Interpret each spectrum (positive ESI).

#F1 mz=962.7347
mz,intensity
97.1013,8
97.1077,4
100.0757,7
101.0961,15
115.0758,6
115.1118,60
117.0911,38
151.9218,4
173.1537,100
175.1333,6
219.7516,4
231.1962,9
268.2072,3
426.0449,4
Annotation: Assigned ions: 173.1537 C10H21O2+, 117.0911 C6H13O2+, 115.1118 C7H15O+. Best ion formula, uncertain: C49H104NO16+. RT 11.9 min.
Structure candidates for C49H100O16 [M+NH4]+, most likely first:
  CCCCOCC(C)OCC(C)OCC(C)OCC(C)OCC(C)OCC(C)OCC(C)OCC(C)OCC(C)OCC(C)OCC(C)OCC(C)OCC(C)OCC(C)OCC(C)O (in silico): 0.13
  not listed: 0.87

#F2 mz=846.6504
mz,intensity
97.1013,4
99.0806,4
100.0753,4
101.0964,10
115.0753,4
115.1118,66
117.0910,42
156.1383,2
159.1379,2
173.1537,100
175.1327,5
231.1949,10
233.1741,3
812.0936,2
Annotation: Fragments: 231.1949 C13H27O3+, 173.1537 C10H21O2+, 117.0910 C6H13O2+, 115.1118 C7H15O+. Likely formula C43H88O14 ([M+NH4]+, ion C43H92NO14+). Likely class: Organooxygen compounds. RT 11.5 min.
Structure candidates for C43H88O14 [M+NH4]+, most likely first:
  CCCCOCC(C)OCC(C)OCC(C)OCC(C)OCC(C)OCC(C)OCC(C)OCC(C)OCC(C)OCC(C)OCC(C)OCC(C)OCC(C)O (in silico): 0.17
  CCCCOC(C)COC(C)COC(C)COC(C)COC(C)COC(C)COC(C)COC(C)COC(C)COC(C)COC(C)COC(C)COC(C)CO: 0.09
  not listed: 0.74

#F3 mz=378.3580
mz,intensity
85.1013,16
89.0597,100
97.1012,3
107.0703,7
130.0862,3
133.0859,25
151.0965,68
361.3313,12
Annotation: Losses from the precursor: NH3 to 361.3313. Assigned ions: 151.0965 C6H15O4+, 85.1013 C6H13+. [M+NH4]+ of C21H44O4; a weak lead is 2-[2-(2-pentadecoxyethoxy)ethoxy]ethanol, CCCCCCCCCCCCCCCOCCOCCOCCO or something close to it. Likely class: Organooxygen compounds. RT 11.6 min.
Structure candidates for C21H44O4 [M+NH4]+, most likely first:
  2-[2-(2-pentadecoxyethoxy)ethoxy]ethanol, CCCCCCCCCCCCCCCOCCOCCOCCO: 0.66
  not listed: 0.34

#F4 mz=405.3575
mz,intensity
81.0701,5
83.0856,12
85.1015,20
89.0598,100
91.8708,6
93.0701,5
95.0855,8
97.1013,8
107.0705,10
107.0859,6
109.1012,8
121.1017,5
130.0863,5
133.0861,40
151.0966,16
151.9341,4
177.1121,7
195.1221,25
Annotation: Fragments: 195.1221 C8H19O5+, 151.0966 C6H15O4+, 85.1015 C6H13+. [M+H]+ of C23H48O5; a weak lead is 2-[2-[2-(2-pentadecoxyethoxy)ethoxy]ethoxy]ethanol, CCCCCCCCCCCCCCCOCCOCCOCCOCCO or something close to it. Likely class: Organooxygen compounds. RT 11.7 min.
Structure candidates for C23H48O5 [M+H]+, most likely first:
  2-[2-[2-(2-pentadecoxyethoxy)ethoxy]ethoxy]ethanol, CCCCCCCCCCCCCCCOCCOCCOCCOCCO: 0.68
  not listed: 0.32

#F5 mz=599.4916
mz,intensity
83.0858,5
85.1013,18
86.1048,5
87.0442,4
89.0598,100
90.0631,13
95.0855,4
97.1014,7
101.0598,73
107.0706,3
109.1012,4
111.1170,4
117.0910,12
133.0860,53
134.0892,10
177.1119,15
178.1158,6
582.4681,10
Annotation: [M+NH4]+ of C31H64O9; a weak lead is CCCCCCCCCCCCCCCOCCOCCOCCOCCOCCOCCOCCOCCO or something close to it. Likely class: Organooxygen compounds. What was isolated is the M+1 isotope of that ion. RT 11.6 min.

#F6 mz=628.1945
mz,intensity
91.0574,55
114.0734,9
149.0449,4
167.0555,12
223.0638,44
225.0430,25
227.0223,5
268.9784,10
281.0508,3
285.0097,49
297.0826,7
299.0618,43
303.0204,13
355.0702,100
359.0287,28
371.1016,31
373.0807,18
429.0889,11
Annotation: Reads as siloxane background ion. RT 11.5 min.

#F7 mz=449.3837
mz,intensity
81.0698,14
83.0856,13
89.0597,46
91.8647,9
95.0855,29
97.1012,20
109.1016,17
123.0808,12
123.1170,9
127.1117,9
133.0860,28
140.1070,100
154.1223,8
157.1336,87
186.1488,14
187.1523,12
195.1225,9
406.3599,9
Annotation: Composition C25H53O6+; not identified further. This scan alone may not settle the call. RT 11.6 min.

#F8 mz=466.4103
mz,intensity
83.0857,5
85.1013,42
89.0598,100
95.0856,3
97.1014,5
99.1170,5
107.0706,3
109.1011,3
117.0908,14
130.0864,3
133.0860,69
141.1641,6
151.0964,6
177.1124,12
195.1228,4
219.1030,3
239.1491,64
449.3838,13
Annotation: Losses from the precursor: NH3 to 449.3838. Peaks explained: 239.1491 C10H23O6+, 117.0908 C6H13O2+, 85.1013 C6H13+. [M+NH4]+ of C25H52O6; a weak lead is CCCCCCCCCCCCCCCOCCOCCOCCOCCOCCO or something close to it. RT 11.6 min.
Structure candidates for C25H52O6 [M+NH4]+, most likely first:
  CCCCCCCCCCCCCCCOCCOCCOCCOCCOCCO: 0.52
  not listed: 0.48

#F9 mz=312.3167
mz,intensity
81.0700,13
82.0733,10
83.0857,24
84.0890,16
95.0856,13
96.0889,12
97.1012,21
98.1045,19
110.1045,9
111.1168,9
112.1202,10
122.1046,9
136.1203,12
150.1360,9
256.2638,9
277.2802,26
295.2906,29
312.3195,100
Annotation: Losses from the precursor: NH3 to 295.2906, H2O + NH3 to 277.2802. Low-mass fragments fit 97.1012 C7H13+, 95.0856 C7H11+, 83.0857 C6H11+. No formula scored well. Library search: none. RT 11.8 min.

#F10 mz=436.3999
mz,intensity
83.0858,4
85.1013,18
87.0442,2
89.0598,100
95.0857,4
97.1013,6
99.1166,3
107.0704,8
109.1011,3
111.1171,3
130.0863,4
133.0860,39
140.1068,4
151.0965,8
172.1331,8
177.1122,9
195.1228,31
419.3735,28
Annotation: Losses from the precursor: NH3 to 419.3735. Peaks explained: 419.3735 C24H51O5+, 195.1228 C8H19O5+. Likely 2-[2-[2-(2-hexadecoxyethoxy)ethoxy]ethoxy]ethanol, CCCCCCCCCCCCCCCCOCCOCCOCCOCCO or a close isomer (C24H50O5, [M+NH4]+). Likely class: Organooxygen compounds. RT 11.9 min.
Structure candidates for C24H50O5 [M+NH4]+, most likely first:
  2-[2-[2-(2-hexadecoxyethoxy)ethoxy]ethoxy]ethanol, CCCCCCCCCCCCCCCCOCCOCCOCCOCCO: 0.72
  not listed: 0.28

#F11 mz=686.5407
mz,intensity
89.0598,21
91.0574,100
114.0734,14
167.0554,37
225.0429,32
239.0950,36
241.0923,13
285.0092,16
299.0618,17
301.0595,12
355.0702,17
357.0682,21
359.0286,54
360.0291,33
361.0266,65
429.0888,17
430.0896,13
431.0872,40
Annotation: Best ion formula, uncertain: C35H76NO11+. This scan alone may not settle the call. RT 11.5 min.

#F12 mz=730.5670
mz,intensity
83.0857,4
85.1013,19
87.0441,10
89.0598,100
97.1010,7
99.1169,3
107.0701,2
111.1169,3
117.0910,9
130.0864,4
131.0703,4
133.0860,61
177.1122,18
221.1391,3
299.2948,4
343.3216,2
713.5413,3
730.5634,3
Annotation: Fragment formulas: 177.1122 C8H17O4+, 133.0860 C6H13O3+, 117.0910 C6H13O2+, 89.0598 C4H9O2+, 87.0441 C4H7O2+, 85.1013 C6H13+. [M+NH4]+ of C37H76O12; a weak lead is CCCCCCCCCCCCCCCOCCOCCOCCOCCOCCOCCOCCOCCOCCOCCOCCO or something close to it. Likely class: Organooxygen compounds. RT 11.5 min.
Structure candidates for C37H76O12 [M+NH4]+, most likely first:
  CCCCCCCCCCCCCCCOCCOCCOCCOCCOCCOCCOCCOCCOCCOCCOCCO: 0.41
  not listed: 0.59

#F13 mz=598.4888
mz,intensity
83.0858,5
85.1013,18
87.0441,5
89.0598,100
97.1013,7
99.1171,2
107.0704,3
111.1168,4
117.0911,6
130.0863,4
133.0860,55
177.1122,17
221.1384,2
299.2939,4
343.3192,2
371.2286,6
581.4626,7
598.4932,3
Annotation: Fragment formulas: 581.4626 C31H65O9+, 97.1013 C7H13+, 85.1013 C6H13+. [M+NH4]+ of C31H64O9; a weak lead is CCCCCCCCCCCCCCCOCCOCCOCCOCCOCCOCCOCCOCCO or something close to it. Likely class: Organooxygen compounds. RT 11.6 min.
Structure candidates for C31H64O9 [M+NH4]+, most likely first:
  CCCCCCCCCCCCCCCOCCOCCOCCOCCOCCOCCOCCOCCO: 0.68
  not listed: 0.32

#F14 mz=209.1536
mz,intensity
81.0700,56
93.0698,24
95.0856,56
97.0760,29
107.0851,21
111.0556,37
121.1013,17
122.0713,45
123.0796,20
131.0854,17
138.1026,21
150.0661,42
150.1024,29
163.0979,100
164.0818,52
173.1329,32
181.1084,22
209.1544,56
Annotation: Losses from the precursor: 2 H2O to 173.1329. Composition C13H21O2+; not identified further. This scan alone may not settle the call. RT 11.5 min.

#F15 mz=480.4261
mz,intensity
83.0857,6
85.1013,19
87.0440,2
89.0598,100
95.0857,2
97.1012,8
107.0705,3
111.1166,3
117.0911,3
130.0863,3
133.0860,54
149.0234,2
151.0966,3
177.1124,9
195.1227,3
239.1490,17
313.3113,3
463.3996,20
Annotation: Losses from the precursor: NH3 to 463.3996. Fragment formulas: 463.3996 C26H55O6+, 239.1490 C10H23O6+, 85.1013 C6H13+. [M+NH4]+ of C26H54O6; a weak lead is 2-[2-[2-[2-(2-hexadecoxyethoxy)ethoxy]ethoxy]ethoxy]ethanol, CCCCCCCCCCCCCCCCOCCOCCOCCOCCOCCO or something close to it. Likely class: Organooxygen compounds. RT 11.9 min.
Structure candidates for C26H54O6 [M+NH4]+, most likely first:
  2-[2-[2-[2-(2-hexadecoxyethoxy)ethoxy]ethoxy]ethoxy]ethanol, CCCCCCCCCCCCCCCCOCCOCCOCCOCCOCCO: 0.69
  not listed: 0.31

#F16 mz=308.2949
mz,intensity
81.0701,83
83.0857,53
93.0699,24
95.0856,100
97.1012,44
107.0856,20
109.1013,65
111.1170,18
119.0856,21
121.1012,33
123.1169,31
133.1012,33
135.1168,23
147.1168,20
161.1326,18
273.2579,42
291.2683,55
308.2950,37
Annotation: Losses from the precursor: NH3 to 291.2683, H2O + NH3 to 273.2579. Peaks explained: 109.1013 C8H13+, 95.0856 C7H11+, 81.0701 C6H9+. Tentatively the lipid FA 20:2 amide (C20H37NO, [M+H]+). RT 11.7 min.

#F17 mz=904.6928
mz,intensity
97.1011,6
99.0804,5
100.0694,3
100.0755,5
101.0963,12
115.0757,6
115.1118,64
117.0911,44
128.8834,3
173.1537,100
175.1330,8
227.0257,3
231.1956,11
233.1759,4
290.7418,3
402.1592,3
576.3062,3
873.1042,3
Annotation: Fragment formulas: 173.1537 C10H21O2+, 117.0911 C6H13O2+, 115.1118 C7H15O+, 101.0963 C6H13O+. Best ion formula, uncertain: C46H98NO15+. RT 11.7 min.
Structure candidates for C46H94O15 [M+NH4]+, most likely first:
  CCCCOCC(C)OCC(C)OCC(C)OCC(C)OCC(C)OCC(C)OCC(C)OCC(C)OCC(C)OCC(C)OCC(C)OCC(C)OCC(C)OCC(C)O: 0.43
  CCCCOC(C)COC(C)COC(C)COC(C)COC(C)COC(C)COC(C)COC(C)COC(C)COC(C)COC(C)COC(C)COC(C)COC(C)CO: 0.09
  not listed: 0.48

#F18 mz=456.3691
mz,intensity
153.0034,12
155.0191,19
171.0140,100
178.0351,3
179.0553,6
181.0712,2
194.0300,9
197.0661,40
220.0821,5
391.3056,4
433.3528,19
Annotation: Best ion formula, uncertain: C26H50NO5+. This scan alone may not settle the call. Much of the strong signal is not assigned to this ion. RT 11.7 min.

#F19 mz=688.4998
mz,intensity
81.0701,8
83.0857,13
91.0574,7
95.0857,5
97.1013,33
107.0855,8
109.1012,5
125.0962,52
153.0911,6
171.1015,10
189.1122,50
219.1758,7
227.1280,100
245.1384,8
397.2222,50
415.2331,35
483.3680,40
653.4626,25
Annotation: Losses from the precursor: H2O + NH3 to 653.4626. Peaks explained: 227.1280 C12H19O4+, 189.1122 C9H17O4+, 125.0962 C8H13O+. Best ion formula, uncertain: C37H70NO10+. RT 11.7 min.

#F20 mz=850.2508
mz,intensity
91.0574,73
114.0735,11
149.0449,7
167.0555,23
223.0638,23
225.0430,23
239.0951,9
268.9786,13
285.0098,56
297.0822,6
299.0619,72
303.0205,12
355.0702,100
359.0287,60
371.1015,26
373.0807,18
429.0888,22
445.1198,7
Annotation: Reads as siloxane background ion. RT 11.6 min.

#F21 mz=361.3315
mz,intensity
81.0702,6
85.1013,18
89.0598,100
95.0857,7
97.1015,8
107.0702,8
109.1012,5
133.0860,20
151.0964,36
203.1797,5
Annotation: Likely 2-[2-(2-pentadecoxyethoxy)ethoxy]ethanol, CCCCCCCCCCCCCCCOCCOCCOCCO or a close isomer (C21H44O4, [M+H]+). Likely class: Organooxygen compounds. RT 11.7 min.
Structure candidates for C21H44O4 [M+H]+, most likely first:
  2-[2-(2-pentadecoxyethoxy)ethoxy]ethanol, CCCCCCCCCCCCCCCOCCOCCOCCO: 0.74
  not listed: 0.26

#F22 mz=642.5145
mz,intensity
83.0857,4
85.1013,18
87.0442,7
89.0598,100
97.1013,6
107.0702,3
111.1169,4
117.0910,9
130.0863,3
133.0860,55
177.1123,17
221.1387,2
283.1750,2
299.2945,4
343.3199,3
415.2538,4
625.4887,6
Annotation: Assigned ions: 177.1123 C8H17O4+, 133.0860 C6H13O3+, 89.0598 C4H9O2+, 85.1013 C6H13+. [M+NH4]+ of C33H68O10; a weak lead is CCCCCCCCCCCCCCCOCCOCCOCCOCCOCCOCCOCCOCCOCCO or something close to it. Likely class: Organooxygen compounds. RT 11.6 min.
Structure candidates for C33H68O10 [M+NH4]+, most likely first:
  CCCCCCCCCCCCCCCOCCOCCOCCOCCOCCOCCOCCOCCOCCO: 0.52
  not listed: 0.48

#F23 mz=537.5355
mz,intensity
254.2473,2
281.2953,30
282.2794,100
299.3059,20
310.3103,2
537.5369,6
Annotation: Main product ions: 282.2794 C18H36NO+, 281.2953 C18H37N2+. Likely N-[2-(hexadecanoylamino)ethyl]hexadecanamide, CCCCCCCCCCCCCCCC(=O)NCCNC(=O)CCCCCCCCCCCCCCC or a close isomer (C34H68N2O2, [M+H]+). Likely class: Fatty Acyls. RT 11.7 min.
Structure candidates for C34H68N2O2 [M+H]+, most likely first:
  N-[2-(hexadecanoylamino)ethyl]hexadecanamide, CCCCCCCCCCCCCCCC(=O)NCCNC(=O)CCCCCCCCCCCCCCC: 0.73
  2-hexyl-N-[2-(2-hexyldecanoylamino)ethyl]decanamide, CCCCCCCCC(CCCCCC)C(=O)NCCNC(=O)C(CCCCCC)CCCCCCCC: 0.04
  not listed: 0.23

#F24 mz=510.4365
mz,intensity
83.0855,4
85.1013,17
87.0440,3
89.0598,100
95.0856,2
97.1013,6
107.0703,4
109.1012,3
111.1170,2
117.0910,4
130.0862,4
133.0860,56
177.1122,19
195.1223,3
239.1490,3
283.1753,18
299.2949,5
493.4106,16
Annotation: Losses from the precursor: NH3 to 493.4106. Peaks explained: 493.4106 C27H57O7+, 283.1753 C12H27O7+, 97.1013 C7H13+, 85.1013 C6H13+. [M+NH4]+ of C27H56O7; a weak lead is CCCCCCCCCCCCCCCOCCOCCOCCOCCOCCOCCO or something close to it. Likely class: Organooxygen compounds. RT 11.6 min.
Structure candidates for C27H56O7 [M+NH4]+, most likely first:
  CCCCCCCCCCCCCCCOCCOCCOCCOCCOCCOCCO: 0.50
  not listed: 0.50

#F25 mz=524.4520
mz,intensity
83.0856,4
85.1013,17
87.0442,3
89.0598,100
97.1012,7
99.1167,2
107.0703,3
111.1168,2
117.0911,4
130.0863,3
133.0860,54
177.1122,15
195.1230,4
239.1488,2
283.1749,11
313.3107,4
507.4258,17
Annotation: Losses from the precursor: NH3 to 507.4258. Main product ions: 507.4258 C28H59O7+, 283.1749 C12H27O7+, 85.1013 C6H13+. [M+NH4]+ of C28H58O7; a weak lead is CCCCCCCCCCCCCCCCOCCOCCOCCOCCOCCOCCO or something close to it. Likely class: Organooxygen compounds. RT 11.9 min.
Structure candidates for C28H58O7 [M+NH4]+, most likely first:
  CCCCCCCCCCCCCCCCOCCOCCOCCOCCOCCOCCO: 0.57
  not listed: 0.43

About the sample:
Source given for the study: environmental samples
Instrument: Q Exactive
Sample: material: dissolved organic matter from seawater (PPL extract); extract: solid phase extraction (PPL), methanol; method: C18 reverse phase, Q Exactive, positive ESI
Title: Lab ETNP 2017 and 2018
MassIVE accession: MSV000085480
